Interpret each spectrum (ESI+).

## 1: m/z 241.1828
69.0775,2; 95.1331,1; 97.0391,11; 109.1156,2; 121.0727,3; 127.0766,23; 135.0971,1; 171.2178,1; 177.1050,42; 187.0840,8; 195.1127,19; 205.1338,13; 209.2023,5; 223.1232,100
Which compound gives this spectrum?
The ion is C14H25O3+. This scan alone may not settle the call. Some main peaks are unassigned, so the spectrum may be mixed. Eluted at 6.7 min.

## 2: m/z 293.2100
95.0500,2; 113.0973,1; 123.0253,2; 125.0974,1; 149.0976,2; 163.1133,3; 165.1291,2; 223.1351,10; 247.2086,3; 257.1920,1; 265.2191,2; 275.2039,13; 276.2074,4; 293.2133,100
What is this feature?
C18H29O3+; most likely C18H28O3 as [M+H]+. No structure assigned. (p = 0.72). Eluted at 7.0 min.
Peak assignments: 293.2133 = precursor | 275.2039 = C18H27O2+ (loss of H2O) | 265.2191 = C17H29O2+ (loss of CO) | 257.1920 = C18H25O+ (loss of 2 H2O) | 247.2086 = C17H27O+ (loss of CH2O2) | 223.1351 = C13H19O3+ (loss of C5H10) | 165.1291 = C11H17O+ | 163.1133 = C11H15O+ | 149.0976 = C10H13O+ | 125.0974 = C8H13O+ | 113.0973 = C7H13O+ | 95.0500 = C6H7O+

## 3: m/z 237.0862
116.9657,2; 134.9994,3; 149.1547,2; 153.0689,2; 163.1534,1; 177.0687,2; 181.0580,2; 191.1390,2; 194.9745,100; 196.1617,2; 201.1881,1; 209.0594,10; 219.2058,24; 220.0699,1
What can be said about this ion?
Likely calcium adduct ion: CaC8H21O3S+. This scan alone may not settle the call. (p = 0.91). Eluted at 8.1 min.

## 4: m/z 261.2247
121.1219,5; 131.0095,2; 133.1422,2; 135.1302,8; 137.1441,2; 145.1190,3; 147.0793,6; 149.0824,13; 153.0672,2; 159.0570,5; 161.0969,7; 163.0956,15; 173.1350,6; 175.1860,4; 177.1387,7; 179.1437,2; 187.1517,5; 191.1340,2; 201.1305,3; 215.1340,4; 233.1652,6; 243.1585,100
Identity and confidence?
The ion is C18H29O+. This scan alone may not settle the call. Some main peaks are unassigned, so the spectrum may be mixed. Eluted at 9.1 min.

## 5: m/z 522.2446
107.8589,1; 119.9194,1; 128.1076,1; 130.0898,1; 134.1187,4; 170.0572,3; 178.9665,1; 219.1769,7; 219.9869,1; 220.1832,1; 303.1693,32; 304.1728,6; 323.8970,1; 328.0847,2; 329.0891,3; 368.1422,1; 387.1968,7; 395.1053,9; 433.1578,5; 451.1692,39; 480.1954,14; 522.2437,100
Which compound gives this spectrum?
Losses from the precursor: C3H6 to 480.1954. By mass alone: 134.1187 C6H16NO2+. No formula scored well. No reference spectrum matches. Eluted at 8.9 min.

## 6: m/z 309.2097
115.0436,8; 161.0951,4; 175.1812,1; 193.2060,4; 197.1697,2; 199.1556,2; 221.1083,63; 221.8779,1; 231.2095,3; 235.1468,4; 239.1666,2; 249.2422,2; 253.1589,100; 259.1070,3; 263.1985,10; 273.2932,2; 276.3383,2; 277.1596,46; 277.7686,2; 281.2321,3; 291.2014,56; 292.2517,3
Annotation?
The ion is C18H29O4+. This scan alone may not settle the call. Eluted at 9.7 min.

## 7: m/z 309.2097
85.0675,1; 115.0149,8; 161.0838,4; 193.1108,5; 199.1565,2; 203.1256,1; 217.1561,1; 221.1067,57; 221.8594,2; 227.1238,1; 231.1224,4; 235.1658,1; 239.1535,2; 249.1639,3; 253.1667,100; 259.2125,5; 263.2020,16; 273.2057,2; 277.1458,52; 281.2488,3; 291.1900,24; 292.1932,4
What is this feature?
The ion is C18H29O4+. This scan alone may not settle the call. Some main peaks are unassigned, so the spectrum may be mixed. Eluted at 8.5 min.

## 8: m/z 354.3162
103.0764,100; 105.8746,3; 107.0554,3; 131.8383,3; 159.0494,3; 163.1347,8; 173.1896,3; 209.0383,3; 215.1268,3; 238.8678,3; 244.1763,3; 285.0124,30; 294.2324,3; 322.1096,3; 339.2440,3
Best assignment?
Tentative formulas, best first: C20H40N3O2+ (41% of fragment height). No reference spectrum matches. Eluted at 8.2 min.

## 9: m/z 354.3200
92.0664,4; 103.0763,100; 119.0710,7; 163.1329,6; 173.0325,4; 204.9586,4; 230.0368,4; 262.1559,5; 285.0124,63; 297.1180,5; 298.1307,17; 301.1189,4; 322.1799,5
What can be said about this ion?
By mass alone: 119.0710 C5H11O3+. No formula scored well. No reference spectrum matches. Eluted at 7.1 min.

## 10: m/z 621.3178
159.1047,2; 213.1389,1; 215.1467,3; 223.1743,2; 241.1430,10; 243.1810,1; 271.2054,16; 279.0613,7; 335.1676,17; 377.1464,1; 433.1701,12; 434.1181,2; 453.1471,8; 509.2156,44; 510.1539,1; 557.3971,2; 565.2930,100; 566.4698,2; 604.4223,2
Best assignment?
C33H51O7P2+; most likely C33H50O7P2 as [M+H]+. No structure assigned. Likely class: Benzene and substituted derivatives. This scan alone may not settle the call. (p = 0.89). Eluted at 7.5 min.
Ranked candidates for C33H50O7P2 [M+H]+: CC(C)(C)c1ccc(OP2OCC3(CO2)COP(=O)(Oc2ccc(C(C)(C)C)cc2C(C)(C)C)OC3)c(C(C)(C)C)c1 (0.29) | CC(C)(C)c1ccc(OP2(=O)OCC3(CO2)COP(=O)(c2ccc(C(C)(C)C)cc2C(C)(C)C)OC3)c(C(C)(C)C)c1 (in silico) (0.03) | none of these (0.68)
Peak assignments: 565.2930 = C30H47O6P2+ (loss of C3H4O) | 433.1701 = C23H31O4P2+ | 271.2054 = C19H27O+

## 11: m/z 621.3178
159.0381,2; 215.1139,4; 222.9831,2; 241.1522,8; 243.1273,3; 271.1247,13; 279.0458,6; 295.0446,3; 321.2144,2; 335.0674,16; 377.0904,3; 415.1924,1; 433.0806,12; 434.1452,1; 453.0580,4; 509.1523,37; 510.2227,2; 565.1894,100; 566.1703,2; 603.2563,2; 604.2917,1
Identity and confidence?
The ion is C33H51O7P2+. This scan alone may not settle the call. Some main peaks are unassigned, so the spectrum may be mixed. Eluted at 8.5 min.

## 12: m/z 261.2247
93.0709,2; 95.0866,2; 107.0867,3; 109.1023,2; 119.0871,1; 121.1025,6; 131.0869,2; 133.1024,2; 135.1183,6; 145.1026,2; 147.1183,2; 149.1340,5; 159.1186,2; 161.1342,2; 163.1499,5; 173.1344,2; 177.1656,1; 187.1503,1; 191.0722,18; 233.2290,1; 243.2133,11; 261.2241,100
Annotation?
The ion is C18H29O+. (p = 1.00). Eluted at 6.9 min.
Peak assignments: 261.2241 = precursor | 243.2133 = C18H27+ (loss of H2O) | 233.2290 = C17H29+ (loss of CO) | 187.1503 = C14H19+ (loss of C4H10O) | 177.1656 = C13H21+ (loss of C5H8O) | 173.1344 = C13H17+ (loss of C5H12O) | 163.1499 = C12H19+ (loss of C6H10O) | 161.1342 = C12H17+ | 159.1186 = C12H15+ | 149.1340 = C11H17+ | 147.1183 = C11H15+ | 145.1026 = C11H13+ | 135.1183 = C10H15+ | 133.1024 = C10H13+ | 131.0869 = C10H11+ | 121.1025 = C9H13+ | 119.0871 = C9H11+ | 109.1023 = C8H13+ | 107.0867 = C8H11+ | 95.0866 = C7H11+ | 93.0709 = C7H9+

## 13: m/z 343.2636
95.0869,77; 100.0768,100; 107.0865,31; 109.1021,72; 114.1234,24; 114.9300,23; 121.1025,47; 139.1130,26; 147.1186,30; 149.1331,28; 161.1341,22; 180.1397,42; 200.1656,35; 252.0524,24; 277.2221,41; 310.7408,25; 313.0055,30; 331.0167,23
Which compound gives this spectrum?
Tentative formulas, best first: C18H35N2O4+ (73% of fragment height). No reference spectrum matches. Eluted at 7.2 min.

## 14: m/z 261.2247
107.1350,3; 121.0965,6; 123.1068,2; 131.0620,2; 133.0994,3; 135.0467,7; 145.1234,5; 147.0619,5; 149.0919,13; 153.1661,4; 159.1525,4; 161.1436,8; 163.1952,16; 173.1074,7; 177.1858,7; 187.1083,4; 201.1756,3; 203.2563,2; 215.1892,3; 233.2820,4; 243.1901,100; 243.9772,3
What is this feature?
The ion is C18H29O+. This scan alone may not settle the call. Some main peaks are unassigned, so the spectrum may be mixed. Eluted at 9.1 min.

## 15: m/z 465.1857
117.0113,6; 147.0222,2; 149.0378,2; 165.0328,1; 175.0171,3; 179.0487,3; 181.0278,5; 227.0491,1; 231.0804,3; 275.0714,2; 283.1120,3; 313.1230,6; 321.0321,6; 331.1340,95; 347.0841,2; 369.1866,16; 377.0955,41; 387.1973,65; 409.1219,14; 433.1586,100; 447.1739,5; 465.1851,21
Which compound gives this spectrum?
Losses from the precursor: CH4O to 433.1586, C4H8 to 409.1219. Tentative formulas, best first: C27H30O5P+ (100% of fragment height). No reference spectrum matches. Eluted at 7.4 min.

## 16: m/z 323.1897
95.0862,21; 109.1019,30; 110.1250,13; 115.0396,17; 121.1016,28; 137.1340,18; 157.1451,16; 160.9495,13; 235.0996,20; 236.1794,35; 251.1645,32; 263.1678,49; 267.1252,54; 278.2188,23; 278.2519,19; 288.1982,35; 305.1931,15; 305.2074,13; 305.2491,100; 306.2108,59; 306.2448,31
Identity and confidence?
Ion formula probably C18H27O5+. This spectrum alone may not be enough to confirm it. Eluted at 8.2 min.

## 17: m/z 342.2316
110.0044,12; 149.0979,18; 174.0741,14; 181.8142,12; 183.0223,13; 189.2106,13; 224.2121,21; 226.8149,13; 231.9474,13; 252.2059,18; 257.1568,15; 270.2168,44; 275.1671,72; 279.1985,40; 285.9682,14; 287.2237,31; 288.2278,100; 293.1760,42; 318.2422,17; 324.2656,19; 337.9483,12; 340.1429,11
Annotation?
The ion is C18H32NO5+. This scan alone may not settle the call. Eluted at 8.3 min.

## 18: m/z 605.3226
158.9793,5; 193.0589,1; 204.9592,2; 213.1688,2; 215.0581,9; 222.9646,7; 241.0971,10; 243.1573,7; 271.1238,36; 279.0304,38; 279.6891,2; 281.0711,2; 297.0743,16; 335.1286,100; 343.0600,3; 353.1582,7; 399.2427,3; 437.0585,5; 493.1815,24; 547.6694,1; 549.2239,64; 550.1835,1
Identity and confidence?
The ion is C33H51O6P2+. This scan alone may not settle the call. Eluted at 8.4 min.

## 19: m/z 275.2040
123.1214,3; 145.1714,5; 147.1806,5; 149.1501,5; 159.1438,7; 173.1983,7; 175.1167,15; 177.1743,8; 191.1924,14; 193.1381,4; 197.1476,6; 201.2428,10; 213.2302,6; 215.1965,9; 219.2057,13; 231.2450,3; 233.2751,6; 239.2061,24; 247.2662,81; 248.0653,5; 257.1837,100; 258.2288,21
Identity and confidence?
Ion formula probably C18H27O2+. This scan alone may not settle the call. Eluted at 7.3 min.

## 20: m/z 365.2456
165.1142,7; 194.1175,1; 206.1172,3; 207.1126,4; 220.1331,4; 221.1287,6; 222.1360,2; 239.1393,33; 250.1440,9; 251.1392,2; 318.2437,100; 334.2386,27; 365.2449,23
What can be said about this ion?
Tentative formulas, best first: C20H33N2O4+ (92% of fragment height). If right, neutral C20H32N2O4, [M+H]+. If C20H33N2O4+: fragment formulas: 250.1440 C14H20NO3+, 239.1393 C12H19N2O3+, 221.1287 C12H17N2O2+, 207.1126 C11H15N2O2+, 165.1142 C7H17O4+. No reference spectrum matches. Eluted at 7.9 min.

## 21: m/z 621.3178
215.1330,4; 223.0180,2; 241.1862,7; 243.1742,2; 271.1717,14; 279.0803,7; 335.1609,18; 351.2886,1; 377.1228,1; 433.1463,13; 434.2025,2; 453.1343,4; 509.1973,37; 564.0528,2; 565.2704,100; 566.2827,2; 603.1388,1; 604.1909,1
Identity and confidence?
The ion is C33H51O7P2+. This scan alone may not settle the call. Some main peaks are unassigned, so the spectrum may be mixed. Eluted at 7.4 min.

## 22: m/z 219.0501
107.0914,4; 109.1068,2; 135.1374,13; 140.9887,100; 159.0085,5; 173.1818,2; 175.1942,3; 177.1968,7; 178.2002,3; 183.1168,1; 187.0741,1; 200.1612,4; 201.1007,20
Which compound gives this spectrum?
The ion is C12H11O2S+. This scan alone may not settle the call. Some main peaks are unassigned, so the spectrum may be mixed. Eluted at 7.6 min.

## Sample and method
Organism: Mus musculus
Instrument: LTQ Orbitrap Velos
Preparation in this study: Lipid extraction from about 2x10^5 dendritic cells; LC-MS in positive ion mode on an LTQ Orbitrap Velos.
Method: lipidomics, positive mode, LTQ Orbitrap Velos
Material: dendritic cells
Time: 12 h
Treatment: West Nile virus wild type (WNV-NY)
Study: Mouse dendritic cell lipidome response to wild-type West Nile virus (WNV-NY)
Keywords: omics, proteomics, West Nile virus
Accession: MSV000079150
